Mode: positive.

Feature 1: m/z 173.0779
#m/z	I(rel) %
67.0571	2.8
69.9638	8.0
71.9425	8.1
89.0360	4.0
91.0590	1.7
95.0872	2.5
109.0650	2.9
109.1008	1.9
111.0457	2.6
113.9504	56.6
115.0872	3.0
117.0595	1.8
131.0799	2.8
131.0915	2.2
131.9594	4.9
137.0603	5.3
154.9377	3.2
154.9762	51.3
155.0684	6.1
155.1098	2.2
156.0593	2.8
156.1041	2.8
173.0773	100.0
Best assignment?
Tentative composition C6H14NaO4+. The call may need more than this one scan. Elutes at 11 s.

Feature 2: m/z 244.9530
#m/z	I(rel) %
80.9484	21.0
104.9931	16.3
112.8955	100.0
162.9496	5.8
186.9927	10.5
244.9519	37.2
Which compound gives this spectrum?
Reads as inorganic or metal-containing ion. Estimated probability 0.80. Elutes at 21 s.

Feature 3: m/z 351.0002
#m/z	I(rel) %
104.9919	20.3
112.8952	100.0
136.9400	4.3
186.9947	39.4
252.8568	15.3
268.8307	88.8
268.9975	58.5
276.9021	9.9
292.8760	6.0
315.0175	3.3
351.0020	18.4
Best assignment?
Reads as inorganic or metal-containing ion. Estimated probability 0.80. Elutes at 22 s.

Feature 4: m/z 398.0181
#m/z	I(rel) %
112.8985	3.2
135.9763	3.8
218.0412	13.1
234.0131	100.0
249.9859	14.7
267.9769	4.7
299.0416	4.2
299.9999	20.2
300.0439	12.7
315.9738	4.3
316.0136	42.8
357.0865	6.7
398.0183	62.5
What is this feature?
Candidate ion formulas, none certain: C10H17NNaO10S2+, score 0.21. Elutes at 22 s.

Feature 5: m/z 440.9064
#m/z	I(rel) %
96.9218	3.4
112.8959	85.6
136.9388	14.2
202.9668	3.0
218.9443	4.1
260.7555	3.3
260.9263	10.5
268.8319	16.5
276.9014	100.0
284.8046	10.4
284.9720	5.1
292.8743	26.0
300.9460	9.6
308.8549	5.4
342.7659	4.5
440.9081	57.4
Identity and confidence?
Reads as inorganic or metal-containing ion. Estimated probability 0.80. Elutes at 23 s.

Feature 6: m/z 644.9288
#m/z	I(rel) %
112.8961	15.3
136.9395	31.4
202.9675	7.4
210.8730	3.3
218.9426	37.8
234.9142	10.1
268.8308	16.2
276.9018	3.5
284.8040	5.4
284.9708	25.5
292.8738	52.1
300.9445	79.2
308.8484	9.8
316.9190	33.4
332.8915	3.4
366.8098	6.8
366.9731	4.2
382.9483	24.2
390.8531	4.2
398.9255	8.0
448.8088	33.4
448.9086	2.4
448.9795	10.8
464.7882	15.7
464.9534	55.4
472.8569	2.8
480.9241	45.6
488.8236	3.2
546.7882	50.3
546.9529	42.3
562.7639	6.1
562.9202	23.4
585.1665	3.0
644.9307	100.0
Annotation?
Reads as inorganic or metal-containing ion. Estimated probability 0.80. Elutes at 23 s.

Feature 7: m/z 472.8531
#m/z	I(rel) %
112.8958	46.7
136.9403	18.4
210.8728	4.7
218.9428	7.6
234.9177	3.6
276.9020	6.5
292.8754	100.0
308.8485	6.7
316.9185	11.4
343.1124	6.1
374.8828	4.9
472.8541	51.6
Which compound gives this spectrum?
Reads as inorganic or metal-containing ion. Estimated probability 0.80. Elutes at 25 s.

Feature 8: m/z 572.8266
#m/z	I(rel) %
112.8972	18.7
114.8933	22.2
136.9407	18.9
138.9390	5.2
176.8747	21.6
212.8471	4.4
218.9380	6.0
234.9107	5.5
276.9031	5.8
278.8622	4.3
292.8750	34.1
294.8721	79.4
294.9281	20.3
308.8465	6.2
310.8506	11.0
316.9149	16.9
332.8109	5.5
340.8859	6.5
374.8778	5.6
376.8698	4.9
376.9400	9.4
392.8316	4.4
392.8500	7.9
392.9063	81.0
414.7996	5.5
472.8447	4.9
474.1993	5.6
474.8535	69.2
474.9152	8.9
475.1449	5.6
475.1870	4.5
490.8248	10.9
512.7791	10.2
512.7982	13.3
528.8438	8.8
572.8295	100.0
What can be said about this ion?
Reads as inorganic or metal-containing ion. Estimated probability 0.80. Elutes at 26 s.

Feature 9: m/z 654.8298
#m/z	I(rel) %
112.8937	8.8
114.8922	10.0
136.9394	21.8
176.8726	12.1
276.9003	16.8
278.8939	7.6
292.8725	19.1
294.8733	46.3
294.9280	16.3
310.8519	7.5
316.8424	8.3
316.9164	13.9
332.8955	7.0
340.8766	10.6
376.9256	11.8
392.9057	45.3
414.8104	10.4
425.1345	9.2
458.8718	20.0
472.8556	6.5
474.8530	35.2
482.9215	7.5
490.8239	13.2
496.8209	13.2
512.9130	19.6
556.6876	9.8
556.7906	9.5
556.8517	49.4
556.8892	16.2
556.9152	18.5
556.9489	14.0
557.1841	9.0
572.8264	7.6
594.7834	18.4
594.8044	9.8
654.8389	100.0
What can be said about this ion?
Reads as inorganic or metal-containing ion. Estimated probability 0.80. Elutes at 26 s.

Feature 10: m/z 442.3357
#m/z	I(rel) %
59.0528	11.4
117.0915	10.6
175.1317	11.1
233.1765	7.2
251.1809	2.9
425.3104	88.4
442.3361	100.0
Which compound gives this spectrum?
[M+NH4]+ of C21H44O8; probably PPG (7), CC(O)COC(C)COC(C)COC(C)COC(C)COC(C)COC(C)CO or a near isomer. Class: Organooxygen compounds. Estimated probability 0.78. Elutes at 30 s.
Annotated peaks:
117.0915 = C6H13O2+
425.3104 = C21H45O8+ (NH3 lost)
442.3361 = C21H48NO8+ precursor
Possible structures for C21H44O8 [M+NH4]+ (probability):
PPG (7), CC(O)COC(C)COC(C)COC(C)COC(C)COC(C)COC(C)CO (41%)
CC(O)COCC(C)OCC(C)OCC(C)OCC(C)OCC(C)OCC(C)O (7%)
OCCCOCCCOCCCOCCCOCCCOCCCOCCCO (6%)
not listed (46%)

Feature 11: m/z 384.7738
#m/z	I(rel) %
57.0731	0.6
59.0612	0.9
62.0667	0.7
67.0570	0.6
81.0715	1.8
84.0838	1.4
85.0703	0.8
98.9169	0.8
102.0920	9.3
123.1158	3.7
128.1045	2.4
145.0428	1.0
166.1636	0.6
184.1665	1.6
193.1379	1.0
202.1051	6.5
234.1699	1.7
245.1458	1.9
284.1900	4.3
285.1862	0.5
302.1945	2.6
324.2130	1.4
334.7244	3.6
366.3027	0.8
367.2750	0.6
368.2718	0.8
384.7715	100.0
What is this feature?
Fragments with one fitting formula: 102.0920 C5H12NO+, 59.0612 C2H7N2+. Elutes at 51 s.

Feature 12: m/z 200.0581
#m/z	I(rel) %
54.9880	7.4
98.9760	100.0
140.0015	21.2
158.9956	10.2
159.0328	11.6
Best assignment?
Reads as calcium adduct ion (CaC7H14NO3+). Estimated probability 0.58. Elutes at 55 s.

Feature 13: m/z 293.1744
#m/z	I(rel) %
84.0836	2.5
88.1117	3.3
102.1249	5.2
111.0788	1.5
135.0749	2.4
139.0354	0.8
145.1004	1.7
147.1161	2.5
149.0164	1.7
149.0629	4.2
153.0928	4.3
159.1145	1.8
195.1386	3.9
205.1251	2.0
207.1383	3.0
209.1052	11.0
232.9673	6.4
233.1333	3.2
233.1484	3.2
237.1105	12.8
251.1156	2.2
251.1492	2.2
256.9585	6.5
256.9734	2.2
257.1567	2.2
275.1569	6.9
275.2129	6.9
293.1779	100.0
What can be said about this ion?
Losses from the precursor: C4H8 to 237.1105, C6H10O4 to 147.1161. Fragments with one fitting formula: 147.1161 C11H15+, 145.1004 C11H13+, 88.1117 C5H14N+. Elutes at 58 s.

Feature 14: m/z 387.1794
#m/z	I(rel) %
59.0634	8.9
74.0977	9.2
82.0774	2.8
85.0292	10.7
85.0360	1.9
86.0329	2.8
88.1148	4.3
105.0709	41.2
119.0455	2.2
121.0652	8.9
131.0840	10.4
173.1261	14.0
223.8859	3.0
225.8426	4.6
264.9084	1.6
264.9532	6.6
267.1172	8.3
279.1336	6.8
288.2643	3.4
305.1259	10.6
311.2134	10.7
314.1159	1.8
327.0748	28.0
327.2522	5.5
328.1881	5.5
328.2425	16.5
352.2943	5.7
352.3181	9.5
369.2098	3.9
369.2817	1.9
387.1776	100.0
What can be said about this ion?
Tentative composition C22H27O6+. Elutes at 58 s.

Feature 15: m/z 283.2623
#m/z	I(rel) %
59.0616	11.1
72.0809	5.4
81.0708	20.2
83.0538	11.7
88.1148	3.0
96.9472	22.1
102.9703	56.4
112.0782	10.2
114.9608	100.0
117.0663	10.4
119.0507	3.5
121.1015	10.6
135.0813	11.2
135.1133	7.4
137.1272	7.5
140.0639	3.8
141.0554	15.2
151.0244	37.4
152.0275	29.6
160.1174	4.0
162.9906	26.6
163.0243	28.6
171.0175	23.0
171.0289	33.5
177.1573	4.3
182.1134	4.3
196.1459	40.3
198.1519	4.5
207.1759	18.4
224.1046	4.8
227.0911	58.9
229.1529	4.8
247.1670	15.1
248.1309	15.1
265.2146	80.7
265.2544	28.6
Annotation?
Tentative composition C18H35O2+. Elutes at 63 s.

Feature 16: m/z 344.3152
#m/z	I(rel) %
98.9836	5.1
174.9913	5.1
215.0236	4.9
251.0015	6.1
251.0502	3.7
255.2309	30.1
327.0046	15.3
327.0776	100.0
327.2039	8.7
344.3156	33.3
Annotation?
Tentative composition C20H42NO3+. Some main peaks are unassigned, so the spectrum may be mixed. Elutes at 71 s.

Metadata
Sample origin: Homo sapiens
Study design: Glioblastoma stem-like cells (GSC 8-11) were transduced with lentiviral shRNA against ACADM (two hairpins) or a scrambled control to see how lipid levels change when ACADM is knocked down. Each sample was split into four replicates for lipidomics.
Material: cultured cells
Genotype: ACADM knockdown (shACADM4)
Strain: GSC 8-11
Project: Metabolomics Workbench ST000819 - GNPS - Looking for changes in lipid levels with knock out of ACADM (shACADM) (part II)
